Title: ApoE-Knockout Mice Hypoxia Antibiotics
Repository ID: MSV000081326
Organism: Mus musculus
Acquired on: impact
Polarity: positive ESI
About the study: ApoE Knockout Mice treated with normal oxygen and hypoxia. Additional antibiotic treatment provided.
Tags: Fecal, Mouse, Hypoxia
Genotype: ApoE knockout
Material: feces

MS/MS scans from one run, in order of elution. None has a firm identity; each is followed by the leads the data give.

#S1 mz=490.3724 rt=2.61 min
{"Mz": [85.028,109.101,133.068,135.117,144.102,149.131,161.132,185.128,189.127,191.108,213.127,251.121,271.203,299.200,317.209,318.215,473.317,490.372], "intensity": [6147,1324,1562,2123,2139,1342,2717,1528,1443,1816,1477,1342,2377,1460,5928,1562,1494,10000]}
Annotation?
Ion formula probably C26H52NO7+. A better scan would help confirm this.

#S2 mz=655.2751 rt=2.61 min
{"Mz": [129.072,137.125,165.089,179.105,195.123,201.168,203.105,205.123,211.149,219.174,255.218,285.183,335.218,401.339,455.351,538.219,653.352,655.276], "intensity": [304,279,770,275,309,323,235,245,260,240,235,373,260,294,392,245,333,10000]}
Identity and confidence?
Ion formula probably C36H39N4O8+.

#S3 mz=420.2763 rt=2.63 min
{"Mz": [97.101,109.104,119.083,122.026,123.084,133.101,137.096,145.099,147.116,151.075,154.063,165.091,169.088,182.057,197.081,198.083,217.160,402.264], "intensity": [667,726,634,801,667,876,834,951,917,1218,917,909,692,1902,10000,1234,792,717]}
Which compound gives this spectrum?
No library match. Candidate ion formulas, none certain: C21H42NO5S+, score 0.17. Low-mass fragments fit 165.091 C10H13O2+, 151.075 C9H11O2+, 137.096 C9H13O+, 133.101 C10H13+, 97.101 C7H13+.

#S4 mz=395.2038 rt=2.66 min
{"Mz": [95.084,105.068,119.084,131.085,133.101,145.100,147.117,151.111,159.116,161.095,163.000,199.023,216.140,217.158,219.173,235.169,341.164], "intensity": [559,589,523,626,565,715,565,463,860,499,565,1257,421,10000,583,3374,409], "ion": ["C7H11+","","","C10H11+","C10H13+","C11H13+","C11H15+","C10H15O+","C12H15+","","C6H4NaO4+","C8H7O6+","","C15H21O+","C13H24NaO+","C15H23O2+",""]}
What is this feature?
Ion formula probably C19H32NaO7+. A better scan would help confirm this.

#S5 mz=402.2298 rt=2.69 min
{"Mz": [79.055,91.054,93.070,95.085,105.069,107.085,109.101,119.085,121.102,126.022,133.101,135.117,149.132,159.117,161.130,249.221,259.205,277.216], "intensity": [2018,2256,3535,2896,1714,3850,2039,1996,5186,7549,2223,3210,2267,1746,1638,1757,3167,10000], "ion": ["C6H7+","C7H7+","C7H9+","C7H11+","","C8H11+","C8H13+","C9H11+","C9H13+","C2H8NO3S+","C10H13+","C10H15+","C11H17+","C12H15+","","C17H29O+","C18H27O+","C18H29O2+"]}
Identity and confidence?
A weak lead: FA 18:3;O amide of taurine, C20H35NO5S, [M+H]+.

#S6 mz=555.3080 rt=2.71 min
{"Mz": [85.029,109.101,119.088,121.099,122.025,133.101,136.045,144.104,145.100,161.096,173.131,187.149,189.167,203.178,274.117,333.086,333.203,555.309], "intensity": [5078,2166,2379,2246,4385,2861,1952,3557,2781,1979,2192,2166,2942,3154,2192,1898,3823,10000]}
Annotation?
Ion formula probably C28H47N2O7S+. A better scan would help confirm this.

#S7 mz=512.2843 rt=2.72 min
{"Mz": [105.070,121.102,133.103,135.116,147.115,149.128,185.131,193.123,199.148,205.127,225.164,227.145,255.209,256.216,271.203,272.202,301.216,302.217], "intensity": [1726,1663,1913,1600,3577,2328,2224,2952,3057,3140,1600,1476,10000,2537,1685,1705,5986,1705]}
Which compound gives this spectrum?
C26H42NO9+; most likely C26H38O9 as [M+NH4]+. No structure assigned.

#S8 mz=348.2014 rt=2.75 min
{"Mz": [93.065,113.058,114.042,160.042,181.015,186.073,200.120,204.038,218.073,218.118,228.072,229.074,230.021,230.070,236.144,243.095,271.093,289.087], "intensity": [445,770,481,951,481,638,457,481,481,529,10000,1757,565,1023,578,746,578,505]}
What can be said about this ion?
Ion formula probably C16H30NO7+. A better scan would help confirm this. Some main peaks are unassigned, so the spectrum may be mixed.
